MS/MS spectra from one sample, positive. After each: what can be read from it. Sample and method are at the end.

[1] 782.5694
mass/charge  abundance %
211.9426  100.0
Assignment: Best ion formula, uncertain: C44H81NO8P+. Much of the strong signal is not assigned to this ion. Observed at 27.8 min.

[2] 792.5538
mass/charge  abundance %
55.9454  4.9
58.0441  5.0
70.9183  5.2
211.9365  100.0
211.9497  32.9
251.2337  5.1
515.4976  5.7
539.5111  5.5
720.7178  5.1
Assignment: Best ion formula, uncertain: C45H79NO8P+. Much of the strong signal is not assigned to this ion. Observed at 28.4 min.

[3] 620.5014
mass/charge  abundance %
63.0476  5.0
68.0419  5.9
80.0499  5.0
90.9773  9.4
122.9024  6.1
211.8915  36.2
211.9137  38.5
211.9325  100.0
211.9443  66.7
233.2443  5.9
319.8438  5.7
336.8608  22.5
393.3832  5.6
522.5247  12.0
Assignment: Best ion formula, uncertain: C34H71NO6P+. Much of the strong signal is not assigned to this ion. Observed at 27.2 min.

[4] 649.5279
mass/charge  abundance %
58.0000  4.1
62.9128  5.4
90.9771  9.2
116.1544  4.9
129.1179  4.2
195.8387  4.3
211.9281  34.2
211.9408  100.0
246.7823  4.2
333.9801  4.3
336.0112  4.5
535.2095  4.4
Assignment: Reads as inorganic or metal-containing ion. Confidence 0.65. Observed at 26.3 min.

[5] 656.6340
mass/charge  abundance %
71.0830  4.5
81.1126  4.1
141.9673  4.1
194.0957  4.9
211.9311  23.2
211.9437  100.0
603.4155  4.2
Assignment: Reads as inorganic or metal-containing ion. Confidence 0.65. Observed at 27.9 min.

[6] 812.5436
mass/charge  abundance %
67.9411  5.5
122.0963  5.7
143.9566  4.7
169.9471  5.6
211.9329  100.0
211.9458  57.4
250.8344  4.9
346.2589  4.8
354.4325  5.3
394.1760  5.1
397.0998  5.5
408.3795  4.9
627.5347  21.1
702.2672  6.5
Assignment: Best ion formula, uncertain: C44H79NO10P+. Much of the strong signal is not assigned to this ion. Observed at 27.4 min.

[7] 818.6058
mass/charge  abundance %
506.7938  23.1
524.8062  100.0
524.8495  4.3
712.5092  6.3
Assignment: Best ion formula, uncertain: C48H85NO7P+. A better scan would help confirm this. Much of the strong signal is not assigned to this ion. Observed at 27.6 min.

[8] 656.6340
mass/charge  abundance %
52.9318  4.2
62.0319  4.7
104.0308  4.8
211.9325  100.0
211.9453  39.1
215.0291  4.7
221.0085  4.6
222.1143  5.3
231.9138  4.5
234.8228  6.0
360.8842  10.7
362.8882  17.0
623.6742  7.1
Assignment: Reads as inorganic or metal-containing ion. Confidence 0.65. Observed at 27.5 min.

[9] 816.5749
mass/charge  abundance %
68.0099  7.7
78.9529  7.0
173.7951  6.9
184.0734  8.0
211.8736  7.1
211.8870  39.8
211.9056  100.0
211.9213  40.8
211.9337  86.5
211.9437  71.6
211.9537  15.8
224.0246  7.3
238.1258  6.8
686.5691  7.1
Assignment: Best ion formula, uncertain: C44H83NO10P+. This spectrum alone may not be enough to confirm it. Much of the strong signal is not assigned to this ion. Observed at 27.3 min.

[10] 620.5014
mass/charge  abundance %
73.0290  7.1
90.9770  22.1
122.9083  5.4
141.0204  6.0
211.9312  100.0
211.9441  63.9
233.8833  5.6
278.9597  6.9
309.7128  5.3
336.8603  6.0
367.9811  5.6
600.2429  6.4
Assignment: Reads as inorganic or metal-containing ion. Confidence 0.80. Observed at 26.8 min.

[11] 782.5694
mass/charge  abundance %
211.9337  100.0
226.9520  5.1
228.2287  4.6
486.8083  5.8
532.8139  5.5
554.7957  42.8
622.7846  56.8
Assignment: Best ion formula, uncertain: C44H81NO8P+. Much of the strong signal is not assigned to this ion. Observed at 26.4 min.

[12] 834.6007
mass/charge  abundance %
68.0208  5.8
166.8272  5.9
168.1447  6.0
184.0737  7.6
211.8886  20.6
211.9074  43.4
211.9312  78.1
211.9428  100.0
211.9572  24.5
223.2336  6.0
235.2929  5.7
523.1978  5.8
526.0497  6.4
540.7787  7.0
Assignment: Best ion formula, uncertain: C48H85NO8P+. Much of the strong signal is not assigned to this ion. Observed at 27.3 min.

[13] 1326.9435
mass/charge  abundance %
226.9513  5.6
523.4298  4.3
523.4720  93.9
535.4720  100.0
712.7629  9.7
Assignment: Best ion formula, uncertain: C70H138NO17P2+. Much of the strong signal is not assigned to this ion. Observed at 27.2 min.

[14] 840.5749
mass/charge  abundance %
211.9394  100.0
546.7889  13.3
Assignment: Best ion formula, uncertain: C46H83NO10P+. Much of the strong signal is not assigned to this ion. Observed at 28.3 min.

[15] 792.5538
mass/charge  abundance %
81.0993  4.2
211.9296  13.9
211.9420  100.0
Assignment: Best ion formula, uncertain: C45H79NO8P+. Much of the strong signal is not assigned to this ion. Observed at 27.5 min.

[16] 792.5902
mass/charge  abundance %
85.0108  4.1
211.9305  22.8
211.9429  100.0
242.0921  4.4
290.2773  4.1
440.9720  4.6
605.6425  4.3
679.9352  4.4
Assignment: Best ion formula, uncertain: C46H83NO7P+. Much of the strong signal is not assigned to this ion. Observed at 27.5 min.

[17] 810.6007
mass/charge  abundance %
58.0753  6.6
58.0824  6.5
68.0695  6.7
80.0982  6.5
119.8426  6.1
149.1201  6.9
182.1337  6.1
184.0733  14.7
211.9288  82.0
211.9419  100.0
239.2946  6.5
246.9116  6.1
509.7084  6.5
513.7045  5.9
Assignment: Ion formula C46H85NO8P+; adduct and structure open. A better scan would help confirm this. Much of the strong signal is not assigned to this ion. Observed at 26.3 min.

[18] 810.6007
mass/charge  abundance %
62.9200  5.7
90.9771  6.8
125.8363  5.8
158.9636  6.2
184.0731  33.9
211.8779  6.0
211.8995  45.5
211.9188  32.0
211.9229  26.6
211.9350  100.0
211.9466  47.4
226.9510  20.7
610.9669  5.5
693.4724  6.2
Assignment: Ion formula C46H85NO8P+; adduct and structure open. A better scan would help confirm this. Much of the strong signal is not assigned to this ion. Observed at 27.2 min.

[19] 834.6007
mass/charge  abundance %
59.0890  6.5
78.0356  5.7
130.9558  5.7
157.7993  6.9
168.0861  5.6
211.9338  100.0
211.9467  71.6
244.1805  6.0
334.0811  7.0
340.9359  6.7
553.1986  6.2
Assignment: Best ion formula, uncertain: C48H85NO8P+. Much of the strong signal is not assigned to this ion. Observed at 28.6 min.

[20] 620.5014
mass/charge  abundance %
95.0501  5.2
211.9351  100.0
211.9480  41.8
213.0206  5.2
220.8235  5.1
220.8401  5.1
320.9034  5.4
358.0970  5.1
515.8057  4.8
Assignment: Reads as inorganic or metal-containing ion. Confidence 0.65. Observed at 28.6 min.

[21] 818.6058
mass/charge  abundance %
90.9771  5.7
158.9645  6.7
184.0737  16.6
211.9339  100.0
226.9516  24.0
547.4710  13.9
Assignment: Best ion formula, uncertain: C48H85NO7P+. Much of the strong signal is not assigned to this ion. Observed at 26.6 min.

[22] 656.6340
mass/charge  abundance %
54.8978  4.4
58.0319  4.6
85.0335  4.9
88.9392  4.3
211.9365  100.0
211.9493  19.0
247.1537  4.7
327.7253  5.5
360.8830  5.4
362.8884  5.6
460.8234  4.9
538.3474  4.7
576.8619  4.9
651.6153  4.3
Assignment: Reads as inorganic or metal-containing ion. Confidence 0.65. Observed at 29.3 min.

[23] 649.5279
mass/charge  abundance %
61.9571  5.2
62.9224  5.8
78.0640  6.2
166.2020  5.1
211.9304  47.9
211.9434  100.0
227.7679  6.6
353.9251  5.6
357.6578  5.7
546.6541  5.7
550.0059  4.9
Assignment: Reads as inorganic or metal-containing ion. Confidence 0.65. Observed at 27.6 min.

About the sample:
Organism or sample type: Saccharomyces cerevisiae
MS platform: Q Exactive
Study design: Targeted lipidomics validation of LipidCreator transition lists in a yeast lipid matrix. Target lipids were spiked into Saccharomyces cerevisiae extract alongside decoy lipids to assess true and false identifications. No experimental group comparison is designed.
Material: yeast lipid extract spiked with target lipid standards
Method: LC-MS PRM, Q Exactive HF, C18 reverse phase
Study: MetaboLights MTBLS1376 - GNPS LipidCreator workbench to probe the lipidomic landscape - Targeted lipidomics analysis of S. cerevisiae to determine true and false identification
Tags: GNPS Metabolomics MetaboLights
Accession: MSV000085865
